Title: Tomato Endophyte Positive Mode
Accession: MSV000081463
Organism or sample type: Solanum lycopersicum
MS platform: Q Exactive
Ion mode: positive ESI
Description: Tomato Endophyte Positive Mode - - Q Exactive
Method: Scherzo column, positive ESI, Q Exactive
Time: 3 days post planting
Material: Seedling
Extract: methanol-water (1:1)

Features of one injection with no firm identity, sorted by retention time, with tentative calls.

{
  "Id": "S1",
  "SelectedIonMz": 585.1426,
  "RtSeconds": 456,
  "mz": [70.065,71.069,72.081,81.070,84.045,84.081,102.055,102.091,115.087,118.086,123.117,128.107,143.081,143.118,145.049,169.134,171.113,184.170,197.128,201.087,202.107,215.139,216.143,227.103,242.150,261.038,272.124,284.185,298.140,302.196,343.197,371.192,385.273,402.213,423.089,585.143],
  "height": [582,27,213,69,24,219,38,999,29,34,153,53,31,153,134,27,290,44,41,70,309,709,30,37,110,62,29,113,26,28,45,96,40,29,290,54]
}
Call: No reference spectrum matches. No formula scored well. Mass differences fit C6H10O5 to 423.089. Small ions: 123.117 C9H15+, 102.091 C5H12NO+, 84.081 C5H10N+, 81.070 C6H9+, 72.081 C4H10N+, 70.065 C4H8N+.

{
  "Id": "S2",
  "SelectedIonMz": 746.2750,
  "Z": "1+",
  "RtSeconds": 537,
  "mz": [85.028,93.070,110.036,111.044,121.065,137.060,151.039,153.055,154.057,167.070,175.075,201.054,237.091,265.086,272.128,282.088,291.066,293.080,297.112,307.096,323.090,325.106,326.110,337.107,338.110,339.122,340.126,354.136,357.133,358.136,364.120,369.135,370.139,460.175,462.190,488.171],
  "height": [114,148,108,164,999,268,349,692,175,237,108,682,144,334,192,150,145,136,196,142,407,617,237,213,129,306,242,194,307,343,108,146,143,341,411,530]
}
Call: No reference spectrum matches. Tentative formulas, best first: C47H40NO8+, score 0.10. Small ions: 153.055 C8H9O3+, 121.065 C8H9O+, 111.044 C6H7O2+, 93.070 C7H9+, 85.028 C4H5O2+.

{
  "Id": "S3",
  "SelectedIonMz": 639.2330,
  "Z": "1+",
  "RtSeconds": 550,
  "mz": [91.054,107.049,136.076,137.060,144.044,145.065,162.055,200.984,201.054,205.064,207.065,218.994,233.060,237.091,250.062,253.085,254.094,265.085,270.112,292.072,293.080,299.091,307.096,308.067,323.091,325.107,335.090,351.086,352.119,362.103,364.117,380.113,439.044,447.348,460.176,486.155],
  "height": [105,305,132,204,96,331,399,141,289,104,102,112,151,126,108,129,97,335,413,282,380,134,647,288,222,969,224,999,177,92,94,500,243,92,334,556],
  "label": ["C7H7+","C7H7O+","C8H10NO+","C8H9O2+","C9H6NO+","C10H9O+","C9H8NO2+","","C12H9O3+","C15H9O+","C11H11O4+","","C16H9O2+","C16H13O2+","C16H10O3+•","C16H13O3+","","C17H13O3+","C16H16NO3+","C18H12O4+•","C18H13O4+","C17H15O5+","C19H15O4+","C18H12O5+•","C19H15O5+","C19H17O5+","C20H15O5+","C20H15O6+","C20H18NO5+","C21H16NO5+","C21H18NO5+","C21H18NO6+","","","C27H26NO6+ (loss of C9H9NO3)","C28H24NO7+ (loss of C8H11NO2)"]
}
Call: Ion C36H35N2O9+, likely [M+H]+ of C36H34N2O9; structure open.
Chance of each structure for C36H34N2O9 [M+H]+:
- 0.15 COc1cc(C2Oc3c(OC)cc(C=CC(=O)NC=Cc4ccc(O)cc4)cc3C2C(=O)NCC(O)c2ccc(O)cc2)ccc1O (in silico)
- 0.85 not listed

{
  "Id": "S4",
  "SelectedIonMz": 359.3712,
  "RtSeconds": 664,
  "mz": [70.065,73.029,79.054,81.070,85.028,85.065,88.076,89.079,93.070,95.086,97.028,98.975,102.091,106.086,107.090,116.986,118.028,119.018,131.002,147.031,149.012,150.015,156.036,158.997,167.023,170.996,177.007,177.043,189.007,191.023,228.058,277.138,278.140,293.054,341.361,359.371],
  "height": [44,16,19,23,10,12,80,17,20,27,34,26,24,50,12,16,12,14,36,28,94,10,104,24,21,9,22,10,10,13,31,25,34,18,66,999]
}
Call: Best ion formula, uncertain: C22H48NO2+. What was isolated is the M+1 isotope of that ion.

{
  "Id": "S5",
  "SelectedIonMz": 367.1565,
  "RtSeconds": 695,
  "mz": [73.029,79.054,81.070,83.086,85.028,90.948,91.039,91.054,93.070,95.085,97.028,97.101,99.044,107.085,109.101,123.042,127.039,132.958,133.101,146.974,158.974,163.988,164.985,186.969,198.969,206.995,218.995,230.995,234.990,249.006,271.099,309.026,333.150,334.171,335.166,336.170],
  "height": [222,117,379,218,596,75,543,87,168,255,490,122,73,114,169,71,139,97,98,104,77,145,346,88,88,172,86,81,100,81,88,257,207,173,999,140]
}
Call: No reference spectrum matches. Tentative formulas, best first: C19H27O5S+, score 0.11. Small ions: 133.101 C10H13+, 109.101 C8H13+, 107.085 C8H11+, 99.044 C5H7O2+, 97.101 C7H13+, 97.028 C5H5O2+, 95.085 C7H11+, 93.070 C7H9+, 91.054 C7H7+, 91.039 C3H7O3+, 85.028 C4H5O2+, 83.086 C6H11+, 81.070 C6H9+, 79.054 C6H7+, 73.029 C3H5O2+.

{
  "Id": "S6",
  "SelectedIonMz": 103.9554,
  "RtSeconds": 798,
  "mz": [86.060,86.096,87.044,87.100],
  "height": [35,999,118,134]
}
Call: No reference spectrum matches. No formula scored well.

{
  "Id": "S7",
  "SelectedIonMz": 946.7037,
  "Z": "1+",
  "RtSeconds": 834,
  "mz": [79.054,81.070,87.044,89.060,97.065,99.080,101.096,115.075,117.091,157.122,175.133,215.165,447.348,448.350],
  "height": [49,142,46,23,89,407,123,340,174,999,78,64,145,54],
  "label": ["C6H7+","C6H9+","C4H7O2+","","C6H9O+","C6H11O+","C6H13O+","C6H11O2+","C6H13O2+","C9H17O2+","C9H19O3+","C12H23O3+","C28H47O4+",""]
}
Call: Best ion formula, uncertain: C48H100NO16+.
Chance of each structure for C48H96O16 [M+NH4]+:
- 0.10 C=CCOCC(C)OCC(C)OCC(C)OCC(C)OCC(C)OCC(C)OCC(C)OCC(C)OCC(C)OCC(C)OCC(C)OCC(C)OCC(C)OCC(C)OCC(C)O (in silico)
- 0.04 C=CCOC(C)COC(C)COC(C)COC(C)COC(C)COC(C)COC(C)COC(C)COC(C)COC(C)COC(C)COC(C)COC(C)COC(C)COC(C)CO (in silico)
- 0.86 not listed

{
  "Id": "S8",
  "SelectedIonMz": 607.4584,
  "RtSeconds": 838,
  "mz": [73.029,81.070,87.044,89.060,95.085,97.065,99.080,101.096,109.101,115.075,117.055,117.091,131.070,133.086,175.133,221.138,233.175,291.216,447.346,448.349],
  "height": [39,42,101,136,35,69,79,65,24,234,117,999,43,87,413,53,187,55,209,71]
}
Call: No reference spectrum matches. Tentative formulas, best first: C36H63O7+, score 0.48. Small ions: 117.091 C6H13O2+, 117.055 C5H9O3+, 115.075 C6H11O2+, 99.080 C6H11O+, 97.065 C6H9O+, 89.060 C4H9O2+, 87.044 C4H7O2+.

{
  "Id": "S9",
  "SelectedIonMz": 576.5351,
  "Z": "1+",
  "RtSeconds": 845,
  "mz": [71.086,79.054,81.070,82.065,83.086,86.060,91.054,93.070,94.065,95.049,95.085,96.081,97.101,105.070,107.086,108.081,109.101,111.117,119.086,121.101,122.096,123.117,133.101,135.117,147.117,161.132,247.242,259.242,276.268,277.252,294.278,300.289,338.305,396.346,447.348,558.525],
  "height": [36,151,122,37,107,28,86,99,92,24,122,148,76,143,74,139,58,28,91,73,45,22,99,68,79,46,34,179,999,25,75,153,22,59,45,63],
  "label": ["","C6H7+","C6H9+","","C6H11+","","C7H7+","C7H9+","C6H8N+","","C7H11+","C6H10N+","C7H13+","C8H9+","C8H11+","C7H10N+","C8H13+","","C9H11+","C9H13+","C8H12N+","","C10H13+","C10H15+","C11H15+","C12H17+","","C19H31+","C19H34N+","","C19H36NO+","C18H38NO2+","","C24H46NO3+ (loss of C13H24)","","C37H68NO2+ (loss of H2O)"]
}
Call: Ion C37H70NO3+, likely [M+H]+ of C37H69NO3; structure open.

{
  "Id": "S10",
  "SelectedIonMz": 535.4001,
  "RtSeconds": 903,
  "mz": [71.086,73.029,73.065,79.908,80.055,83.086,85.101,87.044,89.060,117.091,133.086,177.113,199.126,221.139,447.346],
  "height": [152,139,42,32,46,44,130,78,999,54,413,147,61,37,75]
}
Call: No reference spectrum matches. No formula scored well. Small ions: 89.060 C4H9O2+, 87.044 C4H7O2+, 85.101 C6H13+, 73.029 C3H5O2+, 71.086 C5H11+.
